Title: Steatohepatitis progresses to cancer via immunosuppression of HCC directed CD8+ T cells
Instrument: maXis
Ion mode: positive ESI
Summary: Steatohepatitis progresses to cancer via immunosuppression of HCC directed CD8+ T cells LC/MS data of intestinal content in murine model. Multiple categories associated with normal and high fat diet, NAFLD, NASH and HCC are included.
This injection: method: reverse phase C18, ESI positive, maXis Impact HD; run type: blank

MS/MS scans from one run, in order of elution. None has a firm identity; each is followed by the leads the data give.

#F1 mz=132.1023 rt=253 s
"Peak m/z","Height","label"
"86.0957","100","C5H12N+ loss of CH2O2"
"107.0221","7",""
"112.9935","8",""
"113.9468","6",""
"113.9679","11",""
"114.0560","5",""
"120.0244","13",""
"122.0097","6",""
"132.1021","93","C6H14NO2+ precursor"
Best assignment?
Likely formula C6H13NO2 ([M+H]+, ion C6H14NO2+). A better scan would help confirm this. (p = 0.92).
Possible structures for C6H13NO2 [M+H]+ (probability): Leucine, CC(C)CC(N)C(=O)O (0.41); Isoleucine, CCC(C)C(N)C(=O)O (0.09); none of these (0.50)

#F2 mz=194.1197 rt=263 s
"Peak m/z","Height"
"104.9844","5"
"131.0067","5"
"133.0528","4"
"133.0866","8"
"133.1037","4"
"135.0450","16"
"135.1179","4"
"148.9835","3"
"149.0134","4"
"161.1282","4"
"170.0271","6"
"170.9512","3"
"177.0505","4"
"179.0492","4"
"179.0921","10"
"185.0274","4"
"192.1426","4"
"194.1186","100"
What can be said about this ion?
Tentative composition C11H16NO2+. A better scan would help confirm this.

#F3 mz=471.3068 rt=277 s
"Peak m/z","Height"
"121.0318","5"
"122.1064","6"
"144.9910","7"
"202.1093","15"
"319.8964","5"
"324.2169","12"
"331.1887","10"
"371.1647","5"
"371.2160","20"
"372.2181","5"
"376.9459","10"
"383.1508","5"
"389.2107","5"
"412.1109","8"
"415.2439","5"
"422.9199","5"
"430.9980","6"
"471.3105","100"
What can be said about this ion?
Tentative composition C29H43O5+. A better scan would help confirm this.

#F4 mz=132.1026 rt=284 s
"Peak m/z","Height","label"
"86.0955","100","C5H12N+ loss of CH2O2"
"90.9502","4",""
"102.9716","4",""
"113.9632","8",""
"120.0212","4",""
"132.1006","78","C6H14NO2+ precursor"
Which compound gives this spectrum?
Tentatively Leucine, CC(C)CC(N)C(=O)O or a related isomer (C6H13NO2, [M+H]+). A better scan would help confirm this. (p = 0.57).
Possible structures for C6H13NO2 [M+H]+ (probability): Leucine, CC(C)CC(N)C(=O)O (0.57); Isoleucine, CCC(C)C(N)C(=O)O (0.06); none of these (0.37)

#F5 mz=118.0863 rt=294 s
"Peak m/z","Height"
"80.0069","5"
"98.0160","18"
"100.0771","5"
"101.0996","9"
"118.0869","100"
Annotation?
Tentative composition C5H12NO2+.

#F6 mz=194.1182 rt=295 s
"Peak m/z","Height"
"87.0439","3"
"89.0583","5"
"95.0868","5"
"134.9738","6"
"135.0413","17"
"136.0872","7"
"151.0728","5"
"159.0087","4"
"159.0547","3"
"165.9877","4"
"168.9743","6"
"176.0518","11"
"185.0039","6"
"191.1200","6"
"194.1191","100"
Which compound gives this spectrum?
Ion formula C11H16NO2+; adduct and structure open. A better scan would help confirm this.

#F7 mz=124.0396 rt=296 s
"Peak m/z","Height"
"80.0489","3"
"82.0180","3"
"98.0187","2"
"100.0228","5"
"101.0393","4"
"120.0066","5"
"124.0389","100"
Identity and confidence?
Ion formula C6H6NO2+; adduct and structure open. A better scan would help confirm this.

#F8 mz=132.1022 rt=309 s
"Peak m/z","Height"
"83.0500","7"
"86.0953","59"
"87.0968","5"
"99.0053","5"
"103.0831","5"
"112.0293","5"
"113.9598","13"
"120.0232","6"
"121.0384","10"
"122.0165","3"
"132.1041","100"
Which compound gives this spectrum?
By mass alone: 86.0953 C5H12N+. Often a marker: 86.0953 (leucine or isoleucine immonium); isomers are possible. Ranked ion formulas (unconfirmed): C6H14NO2+ (34% of fragment height). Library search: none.

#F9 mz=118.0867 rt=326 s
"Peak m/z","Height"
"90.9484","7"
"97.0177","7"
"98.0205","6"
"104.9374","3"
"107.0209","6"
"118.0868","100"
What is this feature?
Tentative composition C5H12NO2+. A better scan would help confirm this.

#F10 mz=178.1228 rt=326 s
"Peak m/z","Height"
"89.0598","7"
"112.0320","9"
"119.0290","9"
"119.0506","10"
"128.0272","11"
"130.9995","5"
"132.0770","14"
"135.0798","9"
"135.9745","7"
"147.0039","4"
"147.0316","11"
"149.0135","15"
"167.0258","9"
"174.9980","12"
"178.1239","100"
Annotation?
Tentative composition C11H16NO+. A better scan would help confirm this.

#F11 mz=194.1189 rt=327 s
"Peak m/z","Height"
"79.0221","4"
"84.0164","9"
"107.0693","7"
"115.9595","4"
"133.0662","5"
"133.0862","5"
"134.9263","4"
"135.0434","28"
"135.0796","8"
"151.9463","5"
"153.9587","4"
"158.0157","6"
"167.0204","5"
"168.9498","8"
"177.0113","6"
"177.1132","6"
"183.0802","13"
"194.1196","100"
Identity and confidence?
Tentative composition C11H16NO2+. A better scan would help confirm this.

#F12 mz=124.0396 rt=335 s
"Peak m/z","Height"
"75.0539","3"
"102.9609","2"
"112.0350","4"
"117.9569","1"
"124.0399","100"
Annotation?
Tentative composition C6H6NO2+. A better scan would help confirm this.

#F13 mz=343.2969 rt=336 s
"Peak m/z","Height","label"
"95.0778","8",""
"131.0020","7",""
"140.0693","7","C7H10NO2+"
"149.0174","9",""
"174.9969","8",""
"176.0405","6",""
"195.0100","7",""
"239.0252","7",""
"240.2328","100","C15H30NO+"
"240.9909","7",""
"241.2306","10",""
"258.0996","7",""
"259.0367","7",""
"261.0630","9",""
"291.2070","13",""
"299.1030","7",""
"326.2536","8",""
"343.2971","13","C19H39N2O3+ precursor"
What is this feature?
Tentative composition C19H39N2O3+. (p = 0.90)

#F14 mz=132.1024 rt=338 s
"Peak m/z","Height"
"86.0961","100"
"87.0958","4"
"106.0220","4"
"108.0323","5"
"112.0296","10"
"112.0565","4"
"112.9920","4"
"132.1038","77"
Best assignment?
Neutral losses: CH2O2 to 86.0961. By mass alone: 86.0961 C5H12N+. Often a marker: 86.0961 (leucine or isoleucine immonium); isomers are possible. Ranked ion formulas (unconfirmed): C6H14NO2+ (32% of fragment height). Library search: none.

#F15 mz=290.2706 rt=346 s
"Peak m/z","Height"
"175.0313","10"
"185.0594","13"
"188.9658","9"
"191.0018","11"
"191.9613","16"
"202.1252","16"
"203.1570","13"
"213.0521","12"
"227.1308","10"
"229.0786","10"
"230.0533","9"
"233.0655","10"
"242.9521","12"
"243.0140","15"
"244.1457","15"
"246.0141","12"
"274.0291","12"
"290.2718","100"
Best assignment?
Tentative composition C16H36NO3+. A better scan would help confirm this. Much of the strong signal is not assigned to this ion.
